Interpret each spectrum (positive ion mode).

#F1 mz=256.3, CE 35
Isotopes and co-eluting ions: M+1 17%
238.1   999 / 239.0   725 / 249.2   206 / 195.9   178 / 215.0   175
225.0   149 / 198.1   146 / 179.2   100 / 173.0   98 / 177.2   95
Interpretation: Best ion formula, uncertain: C17H38N+. This scan alone may not settle the call. Elutes at 2228 s.

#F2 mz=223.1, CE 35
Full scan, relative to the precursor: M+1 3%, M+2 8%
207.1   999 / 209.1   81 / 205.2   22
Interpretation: Reads as siloxane background ion. This scan alone may not settle the call. Elutes at 2237 s.

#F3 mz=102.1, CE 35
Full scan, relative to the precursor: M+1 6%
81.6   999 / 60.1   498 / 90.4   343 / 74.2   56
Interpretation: Best ion formula, uncertain: C5H12NO+. This scan alone may not settle the call. Elutes at 2247 s.

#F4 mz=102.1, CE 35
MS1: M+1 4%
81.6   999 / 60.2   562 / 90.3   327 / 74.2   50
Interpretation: Best ion formula, uncertain: C5H12NO+. This scan alone may not settle the call. Elutes at 2252 s.

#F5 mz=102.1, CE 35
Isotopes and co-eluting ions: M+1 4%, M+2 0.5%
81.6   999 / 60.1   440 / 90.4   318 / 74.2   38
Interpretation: Best ion formula, uncertain: C5H12NO+. This scan alone may not settle the call. Elutes at 2257 s.

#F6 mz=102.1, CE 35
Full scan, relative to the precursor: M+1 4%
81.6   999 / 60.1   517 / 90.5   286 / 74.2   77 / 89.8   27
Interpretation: Best ion formula, uncertain: C5H12NO+. This scan alone may not settle the call. Elutes at 2260 s.

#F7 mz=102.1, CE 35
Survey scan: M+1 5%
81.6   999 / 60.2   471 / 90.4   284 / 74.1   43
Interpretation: Best ion formula, uncertain: C5H12NO+. This scan alone may not settle the call. Elutes at 2263 s.

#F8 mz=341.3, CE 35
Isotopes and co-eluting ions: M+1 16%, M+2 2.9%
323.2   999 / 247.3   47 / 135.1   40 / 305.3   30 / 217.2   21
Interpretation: Best ion formula, uncertain: C20H37O2S+. This scan alone may not settle the call. Elutes at 2266 s.
Structure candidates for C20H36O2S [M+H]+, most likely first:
- 2-[(9Z,12Z)-octadeca-9,12-dienyl]sulfanylacetic acid, CCCCCC=CCC=CCCCCCCCCSCC(=O)O, p=11%
- not listed, p=89%

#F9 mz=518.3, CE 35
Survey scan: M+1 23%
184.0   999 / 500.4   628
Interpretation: Composition C26H49NO7P+; not identified further. This scan alone may not settle the call. Elutes at 2268 s.

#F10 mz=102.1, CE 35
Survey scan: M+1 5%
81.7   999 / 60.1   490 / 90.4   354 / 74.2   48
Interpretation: Best ion formula, uncertain: C5H12NO+. This scan alone may not settle the call. Elutes at 2276 s.

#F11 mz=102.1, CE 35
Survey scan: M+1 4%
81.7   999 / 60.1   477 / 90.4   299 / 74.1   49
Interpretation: Best ion formula, uncertain: C5H12NO+. This scan alone may not settle the call. Elutes at 2279 s.

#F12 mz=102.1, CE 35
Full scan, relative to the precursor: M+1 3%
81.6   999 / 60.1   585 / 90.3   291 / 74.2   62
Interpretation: Best ion formula, uncertain: C5H12NO+. This scan alone may not settle the call. Elutes at 2282 s.

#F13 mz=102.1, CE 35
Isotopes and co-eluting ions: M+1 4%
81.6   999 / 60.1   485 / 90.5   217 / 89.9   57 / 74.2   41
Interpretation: Best ion formula, uncertain: C5H12NO+. This scan alone may not settle the call. Elutes at 2284 s.

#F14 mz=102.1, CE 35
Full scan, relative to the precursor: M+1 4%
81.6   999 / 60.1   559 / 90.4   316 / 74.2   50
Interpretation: Best ion formula, uncertain: C5H12NO+. This scan alone may not settle the call. Elutes at 2287 s.

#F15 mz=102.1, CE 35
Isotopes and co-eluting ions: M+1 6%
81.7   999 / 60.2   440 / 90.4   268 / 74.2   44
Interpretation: Best ion formula, uncertain: C5H12NO+. This scan alone may not settle the call. Elutes at 2290 s.

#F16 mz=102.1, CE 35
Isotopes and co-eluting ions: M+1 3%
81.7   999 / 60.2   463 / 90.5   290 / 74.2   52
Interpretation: Best ion formula, uncertain: C5H12NO+. This scan alone may not settle the call. Elutes at 2293 s.

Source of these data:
Listed for the study as a whole: Physcomitrium patens, blank sample
Mass spectrometer: LTQ-Orbitrap XL (Thermo Fisher Scientific)
Sample: tissue: gametophore; organism: Physcomitrium patens; treatment: 18O treatment
Study: Physcomitrella patens metabolite analysis using stable isotopes
